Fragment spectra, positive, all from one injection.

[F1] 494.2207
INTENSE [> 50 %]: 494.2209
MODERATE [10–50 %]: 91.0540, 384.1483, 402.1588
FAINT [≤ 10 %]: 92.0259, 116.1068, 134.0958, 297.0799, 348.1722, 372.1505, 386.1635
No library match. No confident formula. Fragments with one fitting formula: 116.1068 C6H14NO+, 91.0540 C7H7+. Often a marker: 91.0540 (benzyl or tropylium); isomers are possible. Elutes at 4.4 min.

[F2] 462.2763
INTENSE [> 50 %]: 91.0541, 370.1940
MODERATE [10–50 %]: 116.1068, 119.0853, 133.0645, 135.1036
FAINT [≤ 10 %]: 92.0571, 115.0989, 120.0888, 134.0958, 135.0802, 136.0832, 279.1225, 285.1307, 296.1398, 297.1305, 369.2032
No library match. Ranked ion formulas (unconfirmed): C25H40N3O3S+ (score 0.19, explains 88%). Fragments with one fitting formula: 135.0802 C9H11O+, 134.0958 C9H12N+, 119.0853 C9H11+, 116.1068 C6H14NO+, 91.0541 C7H7+. Often a marker: 91.0541 (benzyl or tropylium); isomers are possible. Elutes at 4.4 min.

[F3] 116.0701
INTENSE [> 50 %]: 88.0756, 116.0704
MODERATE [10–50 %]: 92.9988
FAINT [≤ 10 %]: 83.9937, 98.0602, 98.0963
Ion C5H10NO2+, likely [M+H]+ of C5H9NO2; structure open. Elutes at 4.4 min.
Peak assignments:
- 116.0704 C5H10NO2+ precursor
- 98.0602 C5H8NO+ loss of H2O
- 88.0756 C4H10NO+ loss of CO

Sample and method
Organism or sample type: Homo sapiens
Acquired on: Q Exactive
Study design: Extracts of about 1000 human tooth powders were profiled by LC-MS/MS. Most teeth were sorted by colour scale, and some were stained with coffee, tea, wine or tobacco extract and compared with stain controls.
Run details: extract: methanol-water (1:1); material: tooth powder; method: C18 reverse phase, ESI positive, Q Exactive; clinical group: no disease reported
Dataset: phase2 1000 teeth
